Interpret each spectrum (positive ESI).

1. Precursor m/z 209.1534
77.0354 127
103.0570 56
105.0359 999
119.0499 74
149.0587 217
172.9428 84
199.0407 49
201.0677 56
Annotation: Composition C13H21O2+; not identified further. This scan alone may not settle the call. Much of the strong signal is not assigned to this ion. Retention 5.1 min.

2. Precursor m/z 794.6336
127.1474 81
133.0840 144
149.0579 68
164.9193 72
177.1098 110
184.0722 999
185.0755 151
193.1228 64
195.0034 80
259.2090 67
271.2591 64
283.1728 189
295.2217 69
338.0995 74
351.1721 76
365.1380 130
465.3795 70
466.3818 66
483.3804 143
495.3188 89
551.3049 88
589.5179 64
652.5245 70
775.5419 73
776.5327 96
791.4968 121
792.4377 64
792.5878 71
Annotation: Low-mass fragments fit 127.1474 C9H19+. No confident formula. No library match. Retention 9.0 min.

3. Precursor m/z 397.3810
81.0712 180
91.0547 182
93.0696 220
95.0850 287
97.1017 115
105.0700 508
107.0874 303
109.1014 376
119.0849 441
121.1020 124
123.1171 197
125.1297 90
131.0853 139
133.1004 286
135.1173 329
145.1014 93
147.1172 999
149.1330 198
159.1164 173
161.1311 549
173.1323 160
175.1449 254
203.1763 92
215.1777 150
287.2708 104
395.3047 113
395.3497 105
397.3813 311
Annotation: Low-mass fragments fit 173.1323 C13H17+, 159.1164 C12H15+, 147.1172 C11H15+, 145.1014 C11H13+, 133.1004 C10H13+, 131.0853 C10H11+, 123.1171 C9H15+, 119.0849 C9H11+, 109.1014 C8H13+, 105.0700 C8H9+, 97.1017 C7H13+, 95.0850 C7H11+, 93.0696 C7H9+, 91.0547 C7H7+. No confident formula. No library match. Retention 9.8 min.

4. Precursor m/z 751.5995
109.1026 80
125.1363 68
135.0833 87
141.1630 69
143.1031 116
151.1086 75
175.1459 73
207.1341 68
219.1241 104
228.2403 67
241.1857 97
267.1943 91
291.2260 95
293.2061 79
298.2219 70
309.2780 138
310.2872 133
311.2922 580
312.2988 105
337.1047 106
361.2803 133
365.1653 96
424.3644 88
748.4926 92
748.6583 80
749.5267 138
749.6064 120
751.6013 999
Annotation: Low-mass fragments fit 141.1630 C10H21+. No confident formula. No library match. Retention 10.4 min.

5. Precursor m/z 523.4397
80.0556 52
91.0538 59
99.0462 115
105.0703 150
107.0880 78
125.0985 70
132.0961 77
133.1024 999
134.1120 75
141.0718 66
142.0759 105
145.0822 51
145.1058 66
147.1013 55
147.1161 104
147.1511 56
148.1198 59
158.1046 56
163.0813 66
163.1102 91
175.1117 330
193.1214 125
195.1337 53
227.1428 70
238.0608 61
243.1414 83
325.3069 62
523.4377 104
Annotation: Low-mass fragments fit 147.1161 C11H15+, 147.1013 C7H15O3+, 105.0703 C8H9+, 91.0538 C7H7+. No confident formula. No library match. Retention 11.5 min.

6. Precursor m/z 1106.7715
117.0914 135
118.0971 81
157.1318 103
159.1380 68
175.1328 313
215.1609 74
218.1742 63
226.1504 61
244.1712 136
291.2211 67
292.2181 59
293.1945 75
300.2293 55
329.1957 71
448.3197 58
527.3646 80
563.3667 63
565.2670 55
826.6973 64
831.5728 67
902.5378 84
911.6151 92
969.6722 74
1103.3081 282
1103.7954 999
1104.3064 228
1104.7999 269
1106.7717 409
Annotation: Low-mass fragments fit 159.1380 C9H19O2+, 118.0971 C4H12N3O+, 117.0914 C6H13O2+. No confident formula. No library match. Retention 11.8 min.

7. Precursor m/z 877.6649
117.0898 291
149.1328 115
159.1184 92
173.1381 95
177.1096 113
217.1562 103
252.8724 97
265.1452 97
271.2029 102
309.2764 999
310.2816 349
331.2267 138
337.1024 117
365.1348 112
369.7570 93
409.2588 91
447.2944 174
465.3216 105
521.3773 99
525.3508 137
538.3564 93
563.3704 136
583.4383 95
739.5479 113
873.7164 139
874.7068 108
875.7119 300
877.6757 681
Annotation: Low-mass fragments fit 149.1328 C11H17+. No confident formula. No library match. Retention 13.1 min.

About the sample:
Source: Homo sapiens
Acquired on: maXis
Study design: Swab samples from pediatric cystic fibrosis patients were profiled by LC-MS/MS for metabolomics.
Clinical group: pediatric cystic fibrosis
Method: maXis LC-MS/MS
Data set: Pediatric CF samples
